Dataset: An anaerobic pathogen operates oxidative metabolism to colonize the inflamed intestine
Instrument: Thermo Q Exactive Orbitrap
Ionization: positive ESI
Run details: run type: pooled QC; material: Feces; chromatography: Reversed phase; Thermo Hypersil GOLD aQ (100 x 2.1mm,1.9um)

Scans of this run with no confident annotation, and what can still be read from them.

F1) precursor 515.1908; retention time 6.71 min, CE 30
m=269.0899 i=100 <C13H14N2NaO3+>
-> Tentative composition C26H28N4NaO6+. This ion alone may not settle the call.

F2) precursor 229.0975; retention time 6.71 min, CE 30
m=99.0524 i=2
m=141.0704 i=1 <C11H9+>
m=168.0812 i=1 <C12H10N+>
m=169.0653 i=1 <C12H9O+>
m=186.0918 i=1 <C12H12NO+>
m=201.1026 i=2 <C12H13N2O+>
m=211.0870 i=2 <C13H11N2O+>
m=229.0975 i=100 <C13H13N2O2+ precursor>
-> Tentative composition C13H13N2O2+. This scan alone may not settle the call.
Possible structures for C13H12N2O2 [M+H]+ (probability): CC1=NC(C(=O)O)Cc2c1[nH]c1ccccc21, p=20%; other, p=80%

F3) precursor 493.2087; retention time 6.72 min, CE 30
m=229.0975 i=82 <C13H13N2O2+>
m=247.1080 i=100 <C13H15N2O3+>
-> Tentative composition C26H29N4O6+.

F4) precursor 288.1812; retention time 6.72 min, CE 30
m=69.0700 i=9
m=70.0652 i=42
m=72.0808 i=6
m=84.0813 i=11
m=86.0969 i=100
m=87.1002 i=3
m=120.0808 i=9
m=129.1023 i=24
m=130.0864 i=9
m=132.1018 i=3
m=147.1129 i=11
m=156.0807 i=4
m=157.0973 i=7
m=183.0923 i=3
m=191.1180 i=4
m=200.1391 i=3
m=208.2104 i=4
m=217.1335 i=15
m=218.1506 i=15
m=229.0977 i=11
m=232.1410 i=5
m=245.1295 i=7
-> Ranked ion formulas (unconfirmed): C14H26NO5+ (52% of fragment height). Small ions: 130.0864 C6H12NO2+, 129.1023 C6H13N2O+, 86.0969 C5H12N+, 84.0813 C5H10N+, 72.0808 C4H10N+, 70.0652 C4H8N+, 69.0700 C5H9+.

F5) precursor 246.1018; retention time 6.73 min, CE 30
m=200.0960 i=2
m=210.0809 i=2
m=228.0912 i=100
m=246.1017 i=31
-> Neutral losses: H2O to 228.0912.

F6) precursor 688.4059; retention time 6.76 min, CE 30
m=70.0652 i=19 <C4H8N+>
m=72.0809 i=5 <C4H10N+>
m=84.0812 i=9 <C5H10N+>
m=86.0969 i=47 <C5H12N+>
m=104.0529 i=3 <C4H10NS+>
m=116.0708 i=2 <C5H10NO2+>
m=129.1022 i=10 <C6H13N2O+>
m=130.0862 i=3 <C6H12NO2+>
m=147.1128 i=8 <C6H15N2O2+>
m=169.1340 i=2
m=173.1290 i=4 <C8H17N2O2+>
m=183.1130 i=13 <C9H15N2O2+>
m=187.1449 i=2
m=201.1236 i=8 <C9H17N2O3+>
m=215.1395 i=2
m=226.1549 i=6 <C11H20N3O2+>
m=244.1656 i=30 <C11H22N3O3+>
m=296.1969 i=12 <C15H26N3O3+>
m=314.2077 i=5 <C15H28N3O4+>
m=375.2042 i=5
m=445.2527 i=2
m=688.4072 i=100 <C31H58N7O8S+ precursor>
-> Tentative composition C31H58N7O8S+.
Possible structures for C31H57N7O8S [M+H]+ (probability): CCC(C)C(NC(=O)C(NC(=O)C(N)C(C)C)C(C)O)C(=O)NC(CCSC)C(=O)N1CCCC1C(=O)NC(CCCCN)C(=O)O, p=21%; other, p=79%

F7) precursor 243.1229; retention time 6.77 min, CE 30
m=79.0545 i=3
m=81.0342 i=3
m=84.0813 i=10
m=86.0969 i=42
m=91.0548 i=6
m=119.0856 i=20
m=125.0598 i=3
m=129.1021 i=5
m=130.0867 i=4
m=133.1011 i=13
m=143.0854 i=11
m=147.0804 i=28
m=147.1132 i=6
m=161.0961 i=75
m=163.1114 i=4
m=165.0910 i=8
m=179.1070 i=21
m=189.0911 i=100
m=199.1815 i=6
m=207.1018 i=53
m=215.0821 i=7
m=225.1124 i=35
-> Neutral losses: H2O to 225.1124, 2 H2O to 207.1018, 3 H2O to 189.0911, CH2O2 + H2O to 179.1070. Small ions: 147.1132 C6H15N2O2+, 133.1011 C10H13+, 119.0856 C9H11+, 91.0548 C7H7+, 86.0969 C5H12N+, 84.0813 C5H10N+.

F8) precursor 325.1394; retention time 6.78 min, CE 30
m=57.0337 i=2
m=69.0336 i=10 <C4H5O+>
m=71.0492 i=4 <C4H7O+>
m=81.0340 i=13 <C5H5O+>
m=84.0815 i=2
m=86.0969 i=3
m=99.0442 i=6 <C5H7O2+>
m=175.0866 i=6 <C10H11N2O+>
m=191.0816 i=100 <C10H11N2O2+>
m=289.1191 i=3
m=307.1289 i=53 <C15H19N2O5+>
m=325.1395 i=76 <C15H21N2O6+ precursor>
-> [M+H]+ of C15H20N2O6, probably Quinoxalinedione + 2Methyl +, Cc1cc2[nH]c(=O)c(=O)n(CC(O)C(O)C(O)CO)c2cc1C.
Possible structures for C15H20N2O6 [M+H]+ (probability): Quinoxalinedione + 2Methyl +, Cc1cc2[nH]c(=O)c(=O)n(CC(O)C(O)C(O)CO)c2cc1C, p=84%; other, p=16%

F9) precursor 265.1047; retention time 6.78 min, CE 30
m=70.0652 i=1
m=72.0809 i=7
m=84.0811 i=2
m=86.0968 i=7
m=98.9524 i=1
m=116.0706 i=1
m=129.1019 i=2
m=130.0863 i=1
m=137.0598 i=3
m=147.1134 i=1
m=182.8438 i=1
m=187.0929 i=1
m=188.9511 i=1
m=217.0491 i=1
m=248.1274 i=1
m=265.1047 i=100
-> Small ions: 147.1134 C6H15N2O2+, 137.0598 C8H9O2+, 130.0863 C6H12NO2+, 129.1019 C6H13N2O+, 116.0706 C5H10NO2+, 86.0968 C5H12N+, 84.0811 C5H10N+, 72.0809 C4H10N+, 70.0652 C4H8N+.

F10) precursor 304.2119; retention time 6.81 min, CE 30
m=70.0650 i=6
m=72.0808 i=10
m=84.0813 i=4
m=86.0970 i=16
m=98.0601 i=5
m=116.0704 i=7
m=120.0807 i=4
m=130.0653 i=14
m=132.0809 i=20
m=144.0809 i=33
m=157.1341 i=4
m=159.0918 i=78
m=170.0600 i=17
m=173.1316 i=4 <C13H17+>
m=179.1069 i=5
m=193.1223 i=8 <C12H17O2+>
m=215.1428 i=5 <C15H19O+>
m=233.1538 i=15 <C15H21O2+>
m=251.1641 i=17 <C15H23O3+>
m=259.1441 i=6
m=269.1749 i=99 <C15H25O4+>
m=287.1392 i=100
-> Tentative composition C15H30NO5+.

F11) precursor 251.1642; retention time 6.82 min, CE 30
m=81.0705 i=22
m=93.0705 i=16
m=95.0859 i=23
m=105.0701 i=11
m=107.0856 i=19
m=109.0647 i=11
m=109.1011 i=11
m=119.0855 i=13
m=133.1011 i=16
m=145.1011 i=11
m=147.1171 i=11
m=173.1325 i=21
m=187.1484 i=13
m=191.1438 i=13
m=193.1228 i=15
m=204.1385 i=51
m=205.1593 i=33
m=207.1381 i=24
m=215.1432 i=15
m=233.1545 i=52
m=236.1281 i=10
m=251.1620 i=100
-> Neutral losses: H2O to 233.1545, 2 H2O to 215.1432, CH2O2 to 205.1593, CH2O2 + H2O to 187.1484. Small ions: 173.1325 C13H17+, 147.1171 C11H15+, 145.1011 C11H13+, 133.1011 C10H13+, 119.0855 C9H11+, 109.1011 C8H13+, 109.0647 C7H9O+, 107.0856 C8H11+, 105.0701 C8H9+, 95.0859 C7H11+, 81.0705 C6H9+.

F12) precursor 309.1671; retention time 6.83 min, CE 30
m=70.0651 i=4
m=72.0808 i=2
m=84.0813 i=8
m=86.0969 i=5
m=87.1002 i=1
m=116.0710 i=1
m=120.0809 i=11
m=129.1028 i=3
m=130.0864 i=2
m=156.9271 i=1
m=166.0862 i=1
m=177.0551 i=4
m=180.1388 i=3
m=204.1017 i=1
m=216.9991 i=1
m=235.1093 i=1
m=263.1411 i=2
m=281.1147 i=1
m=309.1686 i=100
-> Neutral losses: C6H12O6 to 129.1028. Small ions: 130.0864 C6H12NO2+, 129.1028 C6H13N2O+, 120.0809 C8H10N+, 116.0710 C5H10NO2+, 86.0969 C5H12N+, 84.0813 C5H10N+, 72.0808 C4H10N+, 70.0651 C4H8N+.

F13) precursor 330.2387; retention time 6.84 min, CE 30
m=55.0546 i=2
m=70.0651 i=6 <C4H8N+>
m=72.0808 i=57 <C4H10N+>
m=84.0815 i=5 <C5H10N+>
m=86.0969 i=100 <C5H12N+>
m=118.0860 i=3
m=120.0804 i=3
m=129.1022 i=2
m=185.1650 i=96 <C10H21N2O+>
m=213.1600 i=77 <C11H21N2O2+>
m=231.1712 i=11 <C11H23N2O3+>
m=330.2379 i=5 <C16H32N3O4+ precursor>
-> Ion C16H32N3O4+, likely [M+H]+ of C16H31N3O4; structure open. Class: Polypeptides.
Possible structures for C16H31N3O4 [M+H]+ (probability): Leu-Val-Val, CC(C)CC(N)C(=O)NC(C(=O)NC(C(=O)O)C(C)C)C(C)C, p=11%; Ile-Val-Val, CCC(C)C(N)C(=O)NC(C(=O)NC(C(=O)O)C(C)C)C(C)C, p=5%; Val-Ile-Val, CCC(C)C(NC(=O)C(N)C(C)C)C(=O)NC(C(=O)O)C(C)C, p=5%; Val-Leu-Val, CC(C)CC(NC(=O)C(N)C(C)C)C(=O)NC(C(=O)O)C(C)C, p=3%; other, p=76%

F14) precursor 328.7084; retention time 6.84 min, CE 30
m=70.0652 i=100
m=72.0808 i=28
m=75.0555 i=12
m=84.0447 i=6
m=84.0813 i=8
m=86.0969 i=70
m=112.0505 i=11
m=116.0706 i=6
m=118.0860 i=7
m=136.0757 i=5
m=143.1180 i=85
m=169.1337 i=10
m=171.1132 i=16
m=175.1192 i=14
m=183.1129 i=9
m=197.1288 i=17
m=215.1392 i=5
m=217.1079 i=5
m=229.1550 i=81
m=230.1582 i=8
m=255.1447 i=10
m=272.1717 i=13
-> Small ions: 118.0860 C5H12NO2+, 116.0706 C5H10NO2+, 112.0505 C4H6N3O+, 86.0969 C5H12N+, 84.0813 C5H10N+, 84.0447 C4H6NO+, 75.0555 C2H7N2O+, 72.0808 C4H10N+, 70.0652 C4H8N+. The spectrum may be mixed.

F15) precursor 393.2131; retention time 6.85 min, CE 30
m=70.0651 i=79 <C4H8N+>
m=72.0808 i=75 <C4H10N+>
m=83.0610 i=23 <C4H7N2+>
m=84.0448 i=20 <C4H6NO+>
m=84.0812 i=49 <C5H10N+>
m=86.0969 i=43 <C5H12N+>
m=101.0712 i=12 <C4H9N2O+>
m=116.0706 i=13 <C5H10NO2+>
m=118.0861 i=95 <C5H12NO2+>
m=120.0808 i=73 <C8H10N+>
m=129.1023 i=20 <C6H13N2O+>
m=186.0917 i=12 <C12H12NO+>
m=187.1078 i=23 <C8H15N2O3+>
m=203.1178 i=10 <C12H15N2O+>
m=230.1291 i=57 <C13H16N3O+>
m=231.1123 i=58 <C13H15N2O2+>
m=248.1397 i=20 <C13H18N3O2+>
m=258.1243 i=19 <C14H16N3O2+>
m=259.1079 i=21 <C14H15N2O3+>
m=276.1342 i=24 <C14H18N3O3+>
m=375.2032 i=100 <C19H27N4O4+>
m=376.1867 i=14 <C19H26N3O5+>
-> Likely Gln-Phe-Val, CC(C)C(NC(=O)C(Cc1ccccc1)NC(=O)C(N)CCC(N)=O)C(=O)O or a close isomer (C19H28N4O5, [M+H]+).
Possible structures for C19H28N4O5 [M+H]+ (probability): Gln-Phe-Val, CC(C)C(NC(=O)C(Cc1ccccc1)NC(=O)C(N)CCC(N)=O)C(=O)O, p=72%; other, p=28%

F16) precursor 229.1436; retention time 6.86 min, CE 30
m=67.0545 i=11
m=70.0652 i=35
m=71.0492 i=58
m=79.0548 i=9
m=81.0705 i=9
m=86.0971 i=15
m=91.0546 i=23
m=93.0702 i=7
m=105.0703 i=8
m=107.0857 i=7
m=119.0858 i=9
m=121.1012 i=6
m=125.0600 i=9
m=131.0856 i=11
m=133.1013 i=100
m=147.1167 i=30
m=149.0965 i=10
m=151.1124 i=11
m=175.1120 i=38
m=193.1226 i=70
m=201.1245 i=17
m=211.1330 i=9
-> Neutral losses: 2 H2O to 193.1226, 3 H2O to 175.1120. Small ions: 125.0600 C7H9O2+, 121.1012 C9H13+, 107.0857 C8H11+, 93.0702 C7H9+, 79.0548 C6H7+, 71.0492 C4H7O+, 70.0652 C4H8N+, 67.0545 C5H7+.

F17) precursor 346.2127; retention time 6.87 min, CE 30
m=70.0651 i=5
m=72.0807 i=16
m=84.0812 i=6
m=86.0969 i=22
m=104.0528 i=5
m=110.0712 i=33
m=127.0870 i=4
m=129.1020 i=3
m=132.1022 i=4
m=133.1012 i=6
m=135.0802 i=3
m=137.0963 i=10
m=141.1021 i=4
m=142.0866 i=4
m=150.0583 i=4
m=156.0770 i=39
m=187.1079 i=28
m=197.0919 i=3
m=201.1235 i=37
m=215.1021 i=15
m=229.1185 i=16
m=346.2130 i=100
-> Ranked ion formulas (unconfirmed): C19H28N3O3+ (82% of fragment height). Top candidate: [M+H]+ of C19H27N3O3. If C19H28N3O3+: assigned ions: 201.1235 C9H17N2O3+, 197.0919 C9H13N2O3+, 187.1079 C8H15N2O3+, 156.0770 C6H10N3O2+, 142.0866 C7H12NO2+, 141.1021 C7H13N2O+, 137.0963 C9H13O+, 135.0802 C9H11O+, 133.1012 C10H13+, 132.1022 C6H14NO2+, 129.1020 C6H13N2O+, 127.0870 C6H11N2O+, 110.0712 C5H8N3+, 86.0969 C5H12N+, 84.0812 C5H10N+, 72.0807 C4H10N+, 70.0651 C4H8N+. The spectrum may be mixed.

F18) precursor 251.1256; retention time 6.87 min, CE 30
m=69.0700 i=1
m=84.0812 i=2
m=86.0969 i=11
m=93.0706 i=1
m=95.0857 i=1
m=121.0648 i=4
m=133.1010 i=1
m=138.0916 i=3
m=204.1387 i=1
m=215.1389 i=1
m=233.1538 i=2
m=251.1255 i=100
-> Small ions: 95.0857 C7H11+, 86.0969 C5H12N+, 84.0812 C5H10N+, 69.0700 C5H9+.

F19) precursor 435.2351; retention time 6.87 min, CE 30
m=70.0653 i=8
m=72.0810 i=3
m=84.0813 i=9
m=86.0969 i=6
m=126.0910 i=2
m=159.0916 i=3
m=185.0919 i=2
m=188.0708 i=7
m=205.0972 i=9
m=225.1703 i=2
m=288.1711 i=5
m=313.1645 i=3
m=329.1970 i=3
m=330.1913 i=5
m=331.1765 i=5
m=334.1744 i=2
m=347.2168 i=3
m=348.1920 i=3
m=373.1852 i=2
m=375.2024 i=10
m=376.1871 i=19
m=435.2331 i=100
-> Ranked ion formulas (unconfirmed): C20H31N6O5+ (88% of fragment height). Small ions: 159.0916 C10H11N2+, 126.0910 C7H12NO+, 86.0969 C5H12N+, 84.0813 C5H10N+, 72.0810 C4H10N+, 70.0653 C4H8N+.

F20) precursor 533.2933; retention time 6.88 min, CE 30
m=70.0651 i=10 <C4H8N+>
m=72.0808 i=100 <C4H10N+>
m=84.0814 i=8 <C5H10N+>
m=86.0970 i=31 <C5H12N+>
m=129.1021 i=10 <C6H13N2O+>
m=145.0612 i=11 <C5H9N2O3+>
m=173.1288 i=51 <C8H17N2O2+>
m=187.1083 i=8 <C8H15N2O3+>
m=201.1234 i=32 <C9H17N2O3+>
m=203.1395 i=7 <C9H19N2O3+>
m=213.1236 i=12 <C10H17N2O3+>
m=226.1189 i=9 <C10H16N3O3+>
m=244.1296 i=19 <C10H18N3O4+>
m=290.1716 i=21 <C12H24N3O5+>
m=313.1514 i=19 <C13H21N4O5+>
m=327.1668 i=14 <C14H23N4O5+>
m=331.1607 i=19 <C13H23N4O6+>
m=398.2428 i=13 <C21H30N6O2+•>
m=416.2518 i=19
m=426.2347 i=48 <C19H32N5O6+>
m=444.2458 i=29 <C19H34N5O7+>
m=533.2968 i=25 <C22H41N6O9+ precursor>
-> Tentative composition C22H41N6O9+.

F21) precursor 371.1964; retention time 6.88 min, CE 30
m=58.0653 i=2 <C3H8N+>
m=60.0810 i=9 <C3H10N+>
m=70.0652 i=6 <C4H8N+>
m=72.0806 i=3 <C4H10N+>
m=84.0813 i=4 <C5H10N+>
m=86.0968 i=9 <C5H12N+>
m=103.0543 i=3 <C8H7+>
m=105.0701 i=4 <C8H9+>
m=110.0709 i=2
m=129.1024 i=2 <C6H13N2O+>
m=131.0493 i=2 <C9H7O+>
m=136.0760 i=8 <C8H10NO+>
m=147.1131 i=2 <C6H15N2O2+>
m=157.1337 i=3 <C8H17N2O+>
m=162.0551 i=18 <C9H8NO2+>
m=165.0550 i=3 <C9H9O3+>
m=182.0815 i=2 <C9H12NO3+>
m=208.0606 i=5 <C10H10NO4+>
m=238.1232 i=2 <C16H16NO+>
m=266.1184 i=3 <C17H16NO2+>
m=270.1129 i=2 <C16H16NO3+>
m=371.1971 i=100 <C21H27N2O4+ precursor>
-> Ion C21H27N2O4+, likely [M]+ of C21H27N2O4; structure open.
Possible structures for C21H27N2O4 [M]+ (probability): C[N+](C)(C)C(Cc1ccccc1)C(=O)NC(Cc1ccc(O)cc1)C(=O)O (in silico), p=19%; other, p=81%

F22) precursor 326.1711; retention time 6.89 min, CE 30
m=69.0699 i=4 <C5H9+>
m=70.0288 i=3
m=70.0652 i=13 <C4H8N+>
m=84.0451 i=2
m=84.0812 i=3
m=86.0969 i=9 <C5H12N+>
m=87.0557 i=2
m=99.0555 i=4
m=110.0711 i=2
m=112.1120 i=2
m=115.0503 i=31 <C4H7N2O2+>
m=116.0706 i=26 <C5H10NO2+>
m=120.0812 i=2
m=138.0914 i=8 <C8H12NO+>
m=155.1180 i=57 <C8H15N2O+>
m=156.0775 i=3
m=183.1131 i=100 <C9H15N2O2+>
m=211.1083 i=8 <C10H15N2O3+>
m=211.1324 i=3
m=280.1657 i=4
m=326.1719 i=85 <C15H24N3O5+ precursor>
-> Tentative composition C15H24N3O5+. This spectrum alone may not be enough to confirm it.
Possible structures (probability): CC(C)C(NC(=O)C1CCC(=O)N1)C(=O)N1CCCC1C(=O)O as [M+H]+ (in silico), p=11%; Glu-Val-Pro, CC(C)C(NC(=O)C(N)CCC(=O)O)C(=O)N1CCCC1C(=O)O as [M+H-H2O]+, p=5%; other, p=84%
